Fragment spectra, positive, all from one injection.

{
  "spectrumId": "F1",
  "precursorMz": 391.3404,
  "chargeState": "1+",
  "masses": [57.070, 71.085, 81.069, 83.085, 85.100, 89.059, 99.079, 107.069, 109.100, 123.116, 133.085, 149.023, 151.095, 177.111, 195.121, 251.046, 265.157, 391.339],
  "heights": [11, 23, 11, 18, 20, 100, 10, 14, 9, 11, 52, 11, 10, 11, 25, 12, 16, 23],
  "ion": ["C4H9+", "C5H11+", "C6H9+", "C6H11+", "C6H13+", "", "C6H11O+", "C4H11O3+", "C8H13+", "C9H15+", "", "", "C6H15O4+", "", "C8H19O5+", "", "", "precursor"]
}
[M+H]+ of C22H46O5; a weak lead is 2-[2-[2-(2-tetradecoxyethoxy)ethoxy]ethoxy]ethanol, CCCCCCCCCCCCCCOCCOCCOCCOCCO or something close to it. Class: Organooxygen compounds. Retention time: 10.7 min.
Chance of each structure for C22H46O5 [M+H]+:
- 2-[2-[2-(2-tetradecoxyethoxy)ethoxy]ethoxy]ethanol, CCCCCCCCCCCCCCOCCOCCOCCOCCO (59%)
- something else (41%)

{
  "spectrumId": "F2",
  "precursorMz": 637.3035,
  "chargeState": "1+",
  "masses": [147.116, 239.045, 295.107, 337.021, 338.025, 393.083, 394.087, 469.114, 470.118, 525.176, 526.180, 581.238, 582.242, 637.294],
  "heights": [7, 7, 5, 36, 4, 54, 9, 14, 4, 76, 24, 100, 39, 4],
  "ion": ["C11H15+", "C11H12O4P+", "C15H20O4P+", "C11H15O8P2+", "", "C15H23O8P2+", "", "C21H27O8P2+", "", "C25H35O8P2+", "", "C29H43O8P2+ (loss of C4H8)", "", "precursor"]
}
Tentative composition C33H51O8P2+. Retention time: 10.5 min.
Chance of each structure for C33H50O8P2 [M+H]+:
- CC(C)(C)c1ccc(OP2(=O)OCC3(CO2)COP(=O)(Oc2ccc(C(C)(C)C)cc2C(C)(C)C)OC3)c(C(C)(C)C)c1 (47%)
- something else (53%)

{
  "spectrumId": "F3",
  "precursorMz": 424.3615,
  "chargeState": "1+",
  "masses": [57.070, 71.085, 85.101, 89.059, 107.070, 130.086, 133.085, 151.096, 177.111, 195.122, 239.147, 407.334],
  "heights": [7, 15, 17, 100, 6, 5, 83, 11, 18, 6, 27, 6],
  "ion": ["C4H9+", "C5H11+", "C6H13+", "", "C4H11O3+", "", "", "C6H15O4+", "", "C8H19O5+", "C10H23O6+", "C22H47O6+ (loss of NH3)"]
}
Likely Laureth-5, CCCCCCCCCCCCOCCOCCOCCOCCOCCO or a close isomer (C22H46O6, [M+NH4]+). Class: Organooxygen compounds. Retention time: 11.0 min.
Chance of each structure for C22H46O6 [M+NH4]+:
- Laureth-5, CCCCCCCCCCCCOCCOCCOCCOCCOCCO (81%)
- something else (19%)

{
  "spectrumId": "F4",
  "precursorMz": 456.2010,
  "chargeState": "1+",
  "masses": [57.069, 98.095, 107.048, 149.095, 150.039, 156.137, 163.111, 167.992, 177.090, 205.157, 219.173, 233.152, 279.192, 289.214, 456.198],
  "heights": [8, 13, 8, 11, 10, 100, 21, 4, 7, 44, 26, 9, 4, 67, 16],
  "ion": ["C4H9+", "C6H12N+", "C7H7O+", "C10H13O+", "C5H12NS2+", "C9H18NO+", "C11H15O+", "C7H6NS2+", "C11H13O2+", "C14H21O+", "C15H23O+", "C15H21O2+", "", "C19H29O2+", "precursor"]
}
Tentative composition C26H34NO2S2+. A better scan would help confirm this. Retention time: 10.5 min.

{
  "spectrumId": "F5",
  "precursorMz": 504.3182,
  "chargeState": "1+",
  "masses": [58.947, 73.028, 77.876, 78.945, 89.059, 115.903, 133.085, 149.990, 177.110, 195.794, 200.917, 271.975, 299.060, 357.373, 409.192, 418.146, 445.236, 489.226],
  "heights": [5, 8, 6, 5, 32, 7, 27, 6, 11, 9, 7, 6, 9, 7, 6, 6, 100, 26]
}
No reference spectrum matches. No confident formula. By mass alone: 133.085 C6H13O3+, 89.059 C4H9O2+, 73.028 C3H5O2+. Retention time: 11.1 min.

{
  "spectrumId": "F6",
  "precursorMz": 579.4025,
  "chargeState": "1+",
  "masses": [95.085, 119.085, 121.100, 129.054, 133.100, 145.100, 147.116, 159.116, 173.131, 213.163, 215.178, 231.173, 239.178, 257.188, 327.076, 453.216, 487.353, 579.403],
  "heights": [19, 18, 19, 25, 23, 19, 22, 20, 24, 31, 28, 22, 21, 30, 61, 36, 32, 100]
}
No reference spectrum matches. No confident formula. By mass alone: 173.131 C13H17+, 159.116 C12H15+, 147.116 C11H15+, 145.100 C11H13+, 133.100 C10H13+, 129.054 C6H9O3+, 121.100 C9H13+, 119.085 C9H11+, 95.085 C7H11+. Retention time: 10.8 min.

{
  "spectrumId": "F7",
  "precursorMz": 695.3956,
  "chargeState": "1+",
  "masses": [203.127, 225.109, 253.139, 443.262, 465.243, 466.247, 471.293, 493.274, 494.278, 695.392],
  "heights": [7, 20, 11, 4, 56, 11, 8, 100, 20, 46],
  "ion": ["C10H19O4+", "C10H18NaO4+", "C12H22NaO4+", "C23H39O8+", "C23H38NaO8+", "", "C25H43O8+", "C25H42NaO8+", "", "precursor"]
}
C35H60NaO12+; most likely C35H60O12 as [M+Na]+. No structure assigned. Another ion of the same compound would help confirm this. Retention time: 10.5 min.

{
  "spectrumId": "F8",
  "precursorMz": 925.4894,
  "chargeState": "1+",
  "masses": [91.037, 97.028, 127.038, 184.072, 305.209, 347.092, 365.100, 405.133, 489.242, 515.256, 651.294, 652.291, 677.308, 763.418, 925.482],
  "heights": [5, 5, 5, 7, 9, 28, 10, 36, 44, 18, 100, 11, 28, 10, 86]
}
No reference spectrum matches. No confident formula. By mass alone: 127.038 C6H7O3+, 97.028 C5H5O2+. Retention time: 10.5 min.

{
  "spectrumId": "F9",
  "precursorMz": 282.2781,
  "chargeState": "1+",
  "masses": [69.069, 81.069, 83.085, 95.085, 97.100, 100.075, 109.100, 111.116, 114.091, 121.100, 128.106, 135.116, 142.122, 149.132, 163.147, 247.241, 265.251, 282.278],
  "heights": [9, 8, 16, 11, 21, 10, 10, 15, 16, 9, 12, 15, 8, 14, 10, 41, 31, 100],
  "ion": ["C5H9+", "C6H9+", "C6H11+", "C7H11+", "C7H13+", "C5H10NO+", "C8H13+", "C8H15+", "C6H12NO+", "C9H13+", "C7H14NO+", "C10H15+", "C8H16NO+", "C11H17+", "", "C18H31+ (loss of H2O + NH3)", "C18H33O+ (loss of NH3)", "precursor"]
}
Tentatively the lipid FA 18:1 amide (C18H35NO, [M+H]+). Retention time: 10.5 min.

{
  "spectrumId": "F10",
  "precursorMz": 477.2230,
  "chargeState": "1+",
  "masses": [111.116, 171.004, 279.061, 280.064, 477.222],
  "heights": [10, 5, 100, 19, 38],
  "ion": ["C8H15+", "", "C15H12NaO4+", "", "precursor"]
}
[M+Na]+ of C27H34O6; a weak lead is CC(C)C(=O)OCC(C)(C)C(OC(=O)c1ccccc1C(=O)OCc1ccccc1)C(C)C or something close to it. Class: Benzene and substituted derivatives. Retention time: 10.4 min.
Chance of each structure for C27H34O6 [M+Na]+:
- CC(C)C(=O)OCC(C)(C)C(OC(=O)c1ccccc1C(=O)OCc1ccccc1)C(C)C (55%)
- CCCC(=O)OCC(C)(C)C(OC(=O)c1ccccc1C(=O)OCc1ccccc1)C(C)C (8%)
- CC(C)C(=O)OC(C(C)C)C(C)(C)COC(=O)c1ccccc1C(=O)OCc1ccccc1 (in silico) (3%)
- something else (34%)

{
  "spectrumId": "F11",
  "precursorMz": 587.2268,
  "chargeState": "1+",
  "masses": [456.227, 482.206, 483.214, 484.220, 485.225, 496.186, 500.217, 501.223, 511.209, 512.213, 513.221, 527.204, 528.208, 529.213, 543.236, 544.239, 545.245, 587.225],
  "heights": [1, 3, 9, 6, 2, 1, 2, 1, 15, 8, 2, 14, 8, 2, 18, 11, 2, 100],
  "ion": ["", "", "", "", "", "", "C32H28N4O2+•", "", "C33H27N4O2+ (loss of C2H4O3)", "", "", "C33H27N4O3+ (loss of C2H4O2)", "", "", "C34H31N4O3+ (loss of CO2)", "", "", "precursor"]
}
Tentative composition C35H31N4O5+. A better scan would help confirm this. Retention time: 10.8 min.
Chance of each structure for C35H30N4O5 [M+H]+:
- C=CC1=C(C)c2cc3[nH]c(c(C=CC(=O)O)c3C)c3c4nc(cc5[nH]c(cc1n2)c(C)c5C=C)C(C)=C4C(=O)C3C(=O)OC (27%)
- something else (73%)

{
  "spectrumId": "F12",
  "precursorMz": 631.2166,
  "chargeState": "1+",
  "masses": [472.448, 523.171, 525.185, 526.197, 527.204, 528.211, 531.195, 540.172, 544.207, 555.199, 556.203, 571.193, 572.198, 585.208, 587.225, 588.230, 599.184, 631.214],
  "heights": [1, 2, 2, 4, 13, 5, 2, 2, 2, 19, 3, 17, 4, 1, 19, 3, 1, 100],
  "ion": ["", "C32H27O7+", "", "C35H28NO4+", "", "", "", "C30H26N3O7+ (loss of C6H5N)", "", "C34H27N4O4+ (loss of C2H4O3)", "", "C34H27N4O5+ (loss of C2H4O2)", "", "C35H29N4O5+ (loss of CH2O2)", "C35H31N4O5+ (loss of CO2)", "", "", "precursor"]
}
C36H31N4O7+; most likely C36H30N4O7 as [M+H]+. No structure assigned. Retention time: 10.7 min.
Chance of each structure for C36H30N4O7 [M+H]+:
- C=CC1=C(C(=O)OC)c2cc3[nH]c(cc4nc(c5c6[nH]c(cc1n2)c(C)c6C(=O)C5C(=O)OC)C(C=CC(=O)O)=C4C)c(C)c3C=C (22%)
- something else (78%)

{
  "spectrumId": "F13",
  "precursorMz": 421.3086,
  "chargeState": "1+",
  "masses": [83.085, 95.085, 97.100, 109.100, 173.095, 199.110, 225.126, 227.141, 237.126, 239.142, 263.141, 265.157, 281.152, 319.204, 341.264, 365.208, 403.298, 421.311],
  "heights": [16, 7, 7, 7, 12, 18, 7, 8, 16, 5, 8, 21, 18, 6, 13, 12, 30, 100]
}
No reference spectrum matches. No confident formula. Neutral losses: H2O to 403.298. By mass alone: 109.100 C8H13+, 97.100 C7H13+, 95.085 C7H11+, 83.085 C6H11+. Retention time: 10.8 min.

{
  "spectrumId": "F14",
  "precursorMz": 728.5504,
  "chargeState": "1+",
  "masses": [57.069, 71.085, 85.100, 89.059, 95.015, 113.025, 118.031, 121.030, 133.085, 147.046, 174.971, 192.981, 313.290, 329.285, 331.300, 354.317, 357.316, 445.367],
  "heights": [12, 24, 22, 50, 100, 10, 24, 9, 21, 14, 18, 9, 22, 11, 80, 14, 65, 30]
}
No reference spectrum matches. No confident formula. By mass alone: 133.085 C6H13O3+, 89.059 C4H9O2+, 85.100 C6H13+, 71.085 C5H11+, 57.069 C4H9+. Retention time: 10.9 min.

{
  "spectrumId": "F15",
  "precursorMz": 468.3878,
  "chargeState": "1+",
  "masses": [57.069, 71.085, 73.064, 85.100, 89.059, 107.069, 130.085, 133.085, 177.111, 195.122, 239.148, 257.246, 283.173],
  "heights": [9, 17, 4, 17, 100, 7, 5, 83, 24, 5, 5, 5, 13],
  "ion": ["C4H9+", "C5H11+", "C4H9O+", "C6H13+", "", "C4H11O3+", "", "", "", "C8H19O5+", "C10H23O6+", "C16H33O2+", "C12H27O7+"]
}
C24H54NO7+; most likely C24H50O7 as [M+NH4]+. No structure assigned. Class: Organooxygen compounds. Retention time: 11.1 min.
Chance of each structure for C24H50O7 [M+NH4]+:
- Hexaethylene glycol monododecyl ether, CCCCCCCCCCCCOCCOCCOCCOCCOCCOCCO (38%)
- CCCCCCCCCCC(C)OCCOCCOCCOCCOCCOCCO (in silico) (5%)
- something else (57%)

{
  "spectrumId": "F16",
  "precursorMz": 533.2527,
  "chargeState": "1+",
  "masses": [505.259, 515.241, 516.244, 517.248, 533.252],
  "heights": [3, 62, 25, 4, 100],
  "ion": ["", "C33H31N4O2+ (loss of H2O)", "", "", "precursor"]
}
Tentative composition C33H33N4O3+. Retention time: 10.8 min.

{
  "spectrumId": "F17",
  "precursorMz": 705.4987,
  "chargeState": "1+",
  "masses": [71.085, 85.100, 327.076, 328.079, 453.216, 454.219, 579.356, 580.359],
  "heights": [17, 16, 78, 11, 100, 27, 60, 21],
  "ion": ["C5H11+", "C6H13+", "C18H16O4P+", "", "C27H34O4P+", "", "C36H52O4P+", ""]
}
C45H70O4P+; most likely C45H69O4P as [M+H]+. No structure assigned. Class: Organic phosphoric acids and derivatives. Retention time: 10.8 min.
Chance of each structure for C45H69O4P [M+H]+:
- tris(4-nonylphenyl) phosphate, CCCCCCCCCc1ccc(OP(=O)(Oc2ccc(CCCCCCCCC)cc2)Oc2ccc(CCCCCCCCC)cc2)cc1 (9%)
- tris(2-nonylphenyl) phosphate, CCCCCCCCCc1ccccc1OP(=O)(Oc1ccccc1CCCCCCCCC)Oc1ccccc1CCCCCCCCC (8%)
- tris[2-(7-methyloctyl)phenyl] phosphate, CC(C)CCCCCCc1ccccc1OP(=O)(Oc1ccccc1CCCCCCC(C)C)Oc1ccccc1CCCCCCC(C)C (4%)
- something else (79%)

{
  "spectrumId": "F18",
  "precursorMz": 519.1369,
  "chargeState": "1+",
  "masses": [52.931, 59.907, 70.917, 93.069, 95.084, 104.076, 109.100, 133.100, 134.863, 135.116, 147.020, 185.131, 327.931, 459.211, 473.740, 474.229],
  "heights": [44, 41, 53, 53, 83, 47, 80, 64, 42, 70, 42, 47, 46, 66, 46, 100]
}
Likely siloxane background ion. A better scan would help confirm this. Retention time: 10.7 min.

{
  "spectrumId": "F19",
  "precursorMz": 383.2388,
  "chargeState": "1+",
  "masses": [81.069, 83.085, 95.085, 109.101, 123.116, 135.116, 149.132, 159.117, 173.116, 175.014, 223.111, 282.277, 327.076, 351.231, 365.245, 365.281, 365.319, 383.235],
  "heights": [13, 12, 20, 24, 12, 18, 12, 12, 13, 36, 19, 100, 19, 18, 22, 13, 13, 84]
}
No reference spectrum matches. No confident formula. By mass alone: 173.116 C9H17O3+, 135.116 C10H15+, 123.116 C9H15+, 109.101 C8H13+, 95.085 C7H11+, 83.085 C6H11+, 81.069 C6H9+. Retention time: 10.3 min.

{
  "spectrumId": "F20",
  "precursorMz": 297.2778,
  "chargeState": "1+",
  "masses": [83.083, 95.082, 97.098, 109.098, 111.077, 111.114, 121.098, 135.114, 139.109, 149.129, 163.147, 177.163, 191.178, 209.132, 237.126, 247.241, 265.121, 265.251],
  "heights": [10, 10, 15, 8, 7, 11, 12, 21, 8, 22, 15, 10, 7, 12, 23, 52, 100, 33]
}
Ion formula C19H37O2+; adduct and structure open. A better scan would help confirm this. Retention time: 10.6 min.

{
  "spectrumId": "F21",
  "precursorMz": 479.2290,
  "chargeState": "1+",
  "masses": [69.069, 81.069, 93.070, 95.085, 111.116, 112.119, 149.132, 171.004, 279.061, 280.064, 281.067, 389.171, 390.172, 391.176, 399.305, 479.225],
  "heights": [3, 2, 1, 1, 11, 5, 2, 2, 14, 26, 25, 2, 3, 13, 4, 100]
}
Tentative composition C27H34NaO6+. What was isolated is the M+2 isotope of that ion. Retention time: 10.4 min.

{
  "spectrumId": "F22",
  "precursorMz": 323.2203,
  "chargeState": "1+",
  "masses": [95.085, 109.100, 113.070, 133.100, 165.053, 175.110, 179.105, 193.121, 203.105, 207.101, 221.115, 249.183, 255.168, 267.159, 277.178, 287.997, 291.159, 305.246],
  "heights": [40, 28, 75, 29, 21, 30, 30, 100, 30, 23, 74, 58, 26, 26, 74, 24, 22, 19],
  "ion": ["C7H11+", "C8H13+", "", "C10H13+", "C9H9O3+", "C12H15O+", "C11H15O2+", "C12H17O2+", "", "C12H15O3+", "C13H17O3+", "C16H25O2+ (loss of C3H6O2)", "", "", "C17H25O3+ (loss of C2H6O)", "", "", ""]
}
Tentative composition C19H31O4+. Retention time: 10.3 min.

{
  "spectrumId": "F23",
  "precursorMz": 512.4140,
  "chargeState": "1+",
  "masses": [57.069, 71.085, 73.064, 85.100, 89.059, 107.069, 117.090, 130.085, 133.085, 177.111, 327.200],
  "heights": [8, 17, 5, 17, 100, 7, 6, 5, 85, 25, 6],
  "ion": ["C4H9+", "C5H11+", "C4H9O+", "C6H13+", "C4H9O2+", "C4H11O3+", "C6H13O2+", "", "C6H13O3+", "C8H17O4+", "C14H31O8+"]
}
[M+NH4]+ of C26H54O8; a weak lead is Dodecylheptaglycol, CCCCCCCCCCCCOCCOCCOCCOCCOCCOCCOCCO or something close to it. Class: Organooxygen compounds. Retention time: 11.1 min.
Chance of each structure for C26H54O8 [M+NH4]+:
- Dodecylheptaglycol, CCCCCCCCCCCCOCCOCCOCCOCCOCCOCCOCCO (69%)
- something else (31%)

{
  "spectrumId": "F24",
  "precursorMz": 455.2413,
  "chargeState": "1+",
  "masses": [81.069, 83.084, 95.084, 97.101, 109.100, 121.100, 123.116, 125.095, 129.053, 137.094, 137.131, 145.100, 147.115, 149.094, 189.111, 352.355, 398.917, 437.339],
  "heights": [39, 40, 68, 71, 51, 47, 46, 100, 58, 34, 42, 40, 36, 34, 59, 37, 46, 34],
  "ion": ["C6H9+", "C6H11+", "C7H11+", "C7H13+", "C8H13+", "C9H13+", "C9H15+", "C8H13O+", "C6H9O3+", "C9H13O+", "C10H17+", "C11H13+", "C11H15+", "C10H13O+", "C9H17O4+", "", "", ""]
}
Tentative composition C27H35O6+. A better scan would help confirm this. Retention time: 10.4 min.

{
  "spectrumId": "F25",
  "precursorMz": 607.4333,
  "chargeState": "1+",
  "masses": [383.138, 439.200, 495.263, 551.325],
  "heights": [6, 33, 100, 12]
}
Tentative composition C39H59O5+. A better scan would help confirm this. Much of the strong signal is not assigned to this ion. Retention time: 11.0 min.

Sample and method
Source given for the study: environmental samples
Acquired on: LTQ Orbitrap Elite
Study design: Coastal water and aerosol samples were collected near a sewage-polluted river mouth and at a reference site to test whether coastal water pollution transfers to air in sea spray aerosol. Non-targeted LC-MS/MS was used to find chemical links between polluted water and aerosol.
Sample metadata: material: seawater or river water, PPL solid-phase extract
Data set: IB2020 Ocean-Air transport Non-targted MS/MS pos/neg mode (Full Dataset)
